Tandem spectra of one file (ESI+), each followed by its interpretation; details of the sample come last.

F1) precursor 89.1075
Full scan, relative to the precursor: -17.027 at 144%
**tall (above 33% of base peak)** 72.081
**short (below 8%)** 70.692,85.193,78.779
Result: Likely formula C4H12N2 ([M+H]+, ion C4H13N2+). Likely class: Organonitrogen compounds. A better scan would help confirm this. Observed at 473 s. Collision energy 35.
Chance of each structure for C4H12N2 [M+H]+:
  33% Putrescine, NCCCCN
  4% 1,1-Dimethylethylenediamine, CN(C)CCN
  3% N-Ethylethylenediamine, CCNCCN
  60% something else
Peak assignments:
  m/z 72.081 C4H10N+ loss of NH3

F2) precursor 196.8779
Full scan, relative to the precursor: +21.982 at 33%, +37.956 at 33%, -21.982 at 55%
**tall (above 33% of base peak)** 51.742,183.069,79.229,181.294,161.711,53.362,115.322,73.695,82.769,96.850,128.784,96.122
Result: Likely inorganic or metal-containing ion. A better scan would help confirm this. Observed at 473 s. Collision energy 35.

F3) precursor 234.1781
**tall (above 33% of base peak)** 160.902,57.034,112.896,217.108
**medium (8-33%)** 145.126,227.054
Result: Tentative composition C12H25O4+. What was isolated is the M+1 isotope of that ion. The spectrum may be mixed. Observed at 474 s. Collision energy 35.

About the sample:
Organism: Vibrio cholerae
Acquired on: Thermo Fusion Orbitrap
Sample metadata: material: bacterial cells; strain: N16961 background; method: hilic pos; genotype: wild type; sample source: Bacterial origin
Dataset: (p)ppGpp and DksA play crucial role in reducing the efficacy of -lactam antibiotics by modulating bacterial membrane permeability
